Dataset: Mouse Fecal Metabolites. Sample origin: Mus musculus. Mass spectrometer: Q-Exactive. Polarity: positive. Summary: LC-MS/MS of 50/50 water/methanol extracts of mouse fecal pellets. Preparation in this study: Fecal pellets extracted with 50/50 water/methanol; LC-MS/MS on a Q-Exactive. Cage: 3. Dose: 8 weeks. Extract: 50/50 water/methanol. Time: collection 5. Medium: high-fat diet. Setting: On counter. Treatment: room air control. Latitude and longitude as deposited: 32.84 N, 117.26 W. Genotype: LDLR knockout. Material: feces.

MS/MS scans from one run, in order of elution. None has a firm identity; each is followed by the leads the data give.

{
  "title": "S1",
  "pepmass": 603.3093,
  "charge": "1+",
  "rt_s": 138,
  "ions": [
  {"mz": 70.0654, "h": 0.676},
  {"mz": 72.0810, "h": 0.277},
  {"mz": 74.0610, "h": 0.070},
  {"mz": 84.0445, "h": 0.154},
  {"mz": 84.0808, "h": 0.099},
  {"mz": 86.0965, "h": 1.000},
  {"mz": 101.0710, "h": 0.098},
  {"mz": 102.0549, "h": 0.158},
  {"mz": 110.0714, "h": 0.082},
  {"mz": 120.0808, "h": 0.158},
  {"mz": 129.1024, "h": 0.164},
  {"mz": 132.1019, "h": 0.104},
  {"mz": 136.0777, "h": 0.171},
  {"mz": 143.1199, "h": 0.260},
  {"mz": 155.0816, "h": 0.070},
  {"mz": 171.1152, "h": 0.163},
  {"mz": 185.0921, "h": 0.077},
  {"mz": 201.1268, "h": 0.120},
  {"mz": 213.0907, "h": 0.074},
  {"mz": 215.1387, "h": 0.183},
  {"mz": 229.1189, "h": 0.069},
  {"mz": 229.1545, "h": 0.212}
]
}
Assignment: By mass alone: 86.0965 C5H12N+, 72.0810 C4H10N+, 70.0654 C4H8N+. Possible markers: 86.0965 (leucine or isoleucine immonium), 70.0654 (proline immonium). No formula scored well. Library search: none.

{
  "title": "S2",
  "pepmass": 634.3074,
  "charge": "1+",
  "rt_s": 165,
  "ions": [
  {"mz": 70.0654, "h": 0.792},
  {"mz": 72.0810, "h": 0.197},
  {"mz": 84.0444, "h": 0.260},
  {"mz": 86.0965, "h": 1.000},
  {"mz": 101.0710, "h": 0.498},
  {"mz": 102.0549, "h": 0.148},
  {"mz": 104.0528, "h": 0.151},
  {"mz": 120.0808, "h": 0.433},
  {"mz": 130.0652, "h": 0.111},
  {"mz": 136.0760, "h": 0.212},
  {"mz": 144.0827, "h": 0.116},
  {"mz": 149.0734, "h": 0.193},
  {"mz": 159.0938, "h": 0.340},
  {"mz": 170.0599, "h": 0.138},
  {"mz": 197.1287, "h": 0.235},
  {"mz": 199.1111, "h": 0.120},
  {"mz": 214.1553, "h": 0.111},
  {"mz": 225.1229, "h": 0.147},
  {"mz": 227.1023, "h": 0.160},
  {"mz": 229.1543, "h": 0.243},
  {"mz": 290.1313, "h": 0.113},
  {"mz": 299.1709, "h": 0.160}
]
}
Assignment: By mass alone: 101.0710 C4H9N2O+, 86.0965 C5H12N+, 70.0654 C4H8N+. Possible markers: 86.0965 (leucine or isoleucine immonium), 70.0654 (proline immonium). No formula scored well. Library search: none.

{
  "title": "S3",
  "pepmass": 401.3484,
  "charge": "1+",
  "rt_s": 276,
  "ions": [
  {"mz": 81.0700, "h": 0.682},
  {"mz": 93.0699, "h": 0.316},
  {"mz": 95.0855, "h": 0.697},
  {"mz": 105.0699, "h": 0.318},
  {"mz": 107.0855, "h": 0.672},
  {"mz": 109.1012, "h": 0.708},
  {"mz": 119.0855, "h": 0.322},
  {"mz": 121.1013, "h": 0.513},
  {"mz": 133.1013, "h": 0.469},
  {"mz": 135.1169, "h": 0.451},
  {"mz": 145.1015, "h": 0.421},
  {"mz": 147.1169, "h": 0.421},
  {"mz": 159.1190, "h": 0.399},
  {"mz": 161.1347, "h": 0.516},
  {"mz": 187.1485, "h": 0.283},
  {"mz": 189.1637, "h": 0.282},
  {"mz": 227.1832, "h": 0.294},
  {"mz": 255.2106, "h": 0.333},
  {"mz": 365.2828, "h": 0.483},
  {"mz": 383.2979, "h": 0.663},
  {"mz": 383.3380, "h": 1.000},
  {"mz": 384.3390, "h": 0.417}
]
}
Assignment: Mass differences fit H2O to 383.3380. By mass alone: 109.1012 C8H13+, 95.0855 C7H11+, 81.0700 C6H9+. No formula scored well. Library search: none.

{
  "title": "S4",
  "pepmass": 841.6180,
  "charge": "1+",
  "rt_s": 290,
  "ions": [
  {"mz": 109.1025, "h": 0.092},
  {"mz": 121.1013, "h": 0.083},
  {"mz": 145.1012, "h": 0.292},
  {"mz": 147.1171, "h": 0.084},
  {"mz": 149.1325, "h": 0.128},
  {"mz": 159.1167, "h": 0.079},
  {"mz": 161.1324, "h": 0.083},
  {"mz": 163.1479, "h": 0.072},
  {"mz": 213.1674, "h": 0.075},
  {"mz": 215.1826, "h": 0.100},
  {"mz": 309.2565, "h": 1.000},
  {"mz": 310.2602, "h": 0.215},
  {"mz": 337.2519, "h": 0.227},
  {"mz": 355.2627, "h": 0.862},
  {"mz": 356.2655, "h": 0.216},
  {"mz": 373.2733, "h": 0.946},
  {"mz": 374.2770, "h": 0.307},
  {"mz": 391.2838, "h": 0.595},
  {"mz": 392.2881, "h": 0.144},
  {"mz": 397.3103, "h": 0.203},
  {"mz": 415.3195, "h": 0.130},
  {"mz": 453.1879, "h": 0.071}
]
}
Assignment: By mass alone: 149.1325 C11H17+, 147.1171 C11H15+, 145.1012 C11H13+. No formula scored well. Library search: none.

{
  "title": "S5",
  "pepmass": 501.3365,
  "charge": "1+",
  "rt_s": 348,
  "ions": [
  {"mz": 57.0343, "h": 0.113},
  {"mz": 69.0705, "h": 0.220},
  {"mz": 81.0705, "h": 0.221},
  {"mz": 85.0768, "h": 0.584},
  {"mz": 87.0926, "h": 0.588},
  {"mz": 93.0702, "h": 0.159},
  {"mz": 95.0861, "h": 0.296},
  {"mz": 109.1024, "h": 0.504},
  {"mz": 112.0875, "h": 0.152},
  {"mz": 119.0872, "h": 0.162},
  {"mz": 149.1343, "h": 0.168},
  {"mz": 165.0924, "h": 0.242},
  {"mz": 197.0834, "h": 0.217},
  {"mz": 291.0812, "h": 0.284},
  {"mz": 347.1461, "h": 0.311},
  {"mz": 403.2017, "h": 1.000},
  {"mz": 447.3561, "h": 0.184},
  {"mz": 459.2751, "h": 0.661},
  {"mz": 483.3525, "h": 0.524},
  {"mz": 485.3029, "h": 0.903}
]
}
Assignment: By mass alone: 109.1024 C8H13+, 87.0926 C4H11N2+, 85.0768 C4H9N2+. No formula scored well. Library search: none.
